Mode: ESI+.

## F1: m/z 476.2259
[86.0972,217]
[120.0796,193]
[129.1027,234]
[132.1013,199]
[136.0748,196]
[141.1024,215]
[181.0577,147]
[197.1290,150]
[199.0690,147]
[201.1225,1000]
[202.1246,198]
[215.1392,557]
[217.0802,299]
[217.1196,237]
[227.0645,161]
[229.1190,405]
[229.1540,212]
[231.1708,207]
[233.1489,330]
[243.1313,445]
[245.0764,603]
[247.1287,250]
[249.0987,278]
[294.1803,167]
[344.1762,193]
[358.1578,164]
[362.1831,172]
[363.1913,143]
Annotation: Ranked ion formulas (unconfirmed): C24H31N5NaO4+ (83% of fragment height). By mass alone: 141.1024 C7H13N2O+, 132.1013 C6H14NO2+. It comes off at 3.2 min.

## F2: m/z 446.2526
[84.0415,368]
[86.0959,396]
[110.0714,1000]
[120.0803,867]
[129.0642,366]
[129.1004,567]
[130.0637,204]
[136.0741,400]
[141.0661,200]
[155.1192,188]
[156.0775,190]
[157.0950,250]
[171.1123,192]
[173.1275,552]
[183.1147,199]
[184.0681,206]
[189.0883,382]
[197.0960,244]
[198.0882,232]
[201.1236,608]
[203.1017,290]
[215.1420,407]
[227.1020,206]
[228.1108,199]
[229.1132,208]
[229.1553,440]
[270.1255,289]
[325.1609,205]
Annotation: By mass alone: 171.1123 C8H15N2O2+, 120.0803 C8H10N+, 86.0959 C5H12N+. Possible markers: 120.0803 (phenylalanine immonium), 86.0959 (leucine or isoleucine immonium). It comes off at 3.0 min.

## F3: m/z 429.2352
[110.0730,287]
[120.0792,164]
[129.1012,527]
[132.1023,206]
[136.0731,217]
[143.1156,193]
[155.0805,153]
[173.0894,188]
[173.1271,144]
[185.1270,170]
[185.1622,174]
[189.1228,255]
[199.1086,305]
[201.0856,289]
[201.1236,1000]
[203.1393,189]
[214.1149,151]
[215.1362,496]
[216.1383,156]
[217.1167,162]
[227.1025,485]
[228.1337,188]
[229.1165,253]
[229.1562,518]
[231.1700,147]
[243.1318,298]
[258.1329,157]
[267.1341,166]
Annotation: No confident match or formula. It comes off at 3.0 min.

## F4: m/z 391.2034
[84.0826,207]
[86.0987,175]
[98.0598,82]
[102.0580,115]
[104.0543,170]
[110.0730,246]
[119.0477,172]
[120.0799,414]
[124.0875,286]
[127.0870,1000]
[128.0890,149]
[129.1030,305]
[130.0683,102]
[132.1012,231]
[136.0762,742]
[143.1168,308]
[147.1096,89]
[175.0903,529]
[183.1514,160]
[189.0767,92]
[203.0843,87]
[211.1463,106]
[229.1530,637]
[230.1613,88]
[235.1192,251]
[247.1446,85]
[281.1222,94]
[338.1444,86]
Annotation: By mass alone: 120.0799 C8H10N+, 98.0598 C5H8NO+. Possible markers: 120.0799 (phenylalanine immonium). It comes off at 3.3 min.

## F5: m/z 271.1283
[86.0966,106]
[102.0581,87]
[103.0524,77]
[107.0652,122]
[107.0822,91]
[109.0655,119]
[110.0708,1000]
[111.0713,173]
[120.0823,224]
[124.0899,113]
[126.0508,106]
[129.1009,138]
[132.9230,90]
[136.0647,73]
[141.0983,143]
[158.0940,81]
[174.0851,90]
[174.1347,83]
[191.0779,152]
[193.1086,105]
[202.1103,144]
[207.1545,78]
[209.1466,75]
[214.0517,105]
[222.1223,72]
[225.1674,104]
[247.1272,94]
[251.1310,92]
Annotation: By mass alone: 110.0708 C5H8N3+, 86.0966 C5H12N+. Possible markers: 110.0708 (histidine immonium). It comes off at 2.6 min.

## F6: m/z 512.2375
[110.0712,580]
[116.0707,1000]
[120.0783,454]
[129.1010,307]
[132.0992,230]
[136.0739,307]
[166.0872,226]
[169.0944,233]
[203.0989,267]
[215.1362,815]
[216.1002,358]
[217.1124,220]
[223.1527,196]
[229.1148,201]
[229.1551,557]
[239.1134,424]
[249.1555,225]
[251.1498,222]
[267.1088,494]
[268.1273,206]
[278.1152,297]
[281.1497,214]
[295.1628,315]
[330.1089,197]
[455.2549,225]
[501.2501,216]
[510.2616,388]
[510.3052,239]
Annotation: By mass alone: 116.0707 C5H10NO2+, 110.0712 C5H8N3+. Possible markers: 110.0712 (histidine immonium). It comes off at 3.1 min.

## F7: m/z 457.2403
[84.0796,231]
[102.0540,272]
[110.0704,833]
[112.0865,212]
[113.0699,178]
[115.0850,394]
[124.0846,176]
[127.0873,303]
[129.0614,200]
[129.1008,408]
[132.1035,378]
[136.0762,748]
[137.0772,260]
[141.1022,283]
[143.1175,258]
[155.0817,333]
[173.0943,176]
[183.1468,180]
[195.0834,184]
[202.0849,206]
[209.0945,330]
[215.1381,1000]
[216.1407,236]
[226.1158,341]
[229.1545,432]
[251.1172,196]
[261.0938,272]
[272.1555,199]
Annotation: By mass alone: 143.1175 C7H15N2O+, 141.1022 C7H13N2O+, 112.0865 C5H10N3+, 110.0704 C5H8N3+. Possible markers: 110.0704 (histidine immonium). It comes off at 3.0 min.

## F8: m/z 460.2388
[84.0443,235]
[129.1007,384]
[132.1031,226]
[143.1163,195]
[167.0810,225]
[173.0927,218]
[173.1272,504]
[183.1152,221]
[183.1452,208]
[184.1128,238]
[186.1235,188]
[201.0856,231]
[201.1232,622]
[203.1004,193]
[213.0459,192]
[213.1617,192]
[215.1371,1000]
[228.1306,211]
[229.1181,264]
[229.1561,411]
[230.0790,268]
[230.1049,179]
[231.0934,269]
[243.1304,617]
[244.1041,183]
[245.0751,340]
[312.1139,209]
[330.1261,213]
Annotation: By mass alone: 167.0810 C8H11N2O2+, 84.0443 C4H6NO+. Possible markers: 84.0443 (glutamate or glutamine fragment). It comes off at 2.8 min.

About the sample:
Organism: Homo sapiens
Instrument: maXis
Study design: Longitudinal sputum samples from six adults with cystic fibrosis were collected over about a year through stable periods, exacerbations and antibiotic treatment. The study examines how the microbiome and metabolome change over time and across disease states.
Clinical group: cystic fibrosis
Material: sputum
Extract: ethyl acetate and methanol
Method: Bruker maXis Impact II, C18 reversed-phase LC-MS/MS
Dataset: Longitudinal CF Sputum Samples
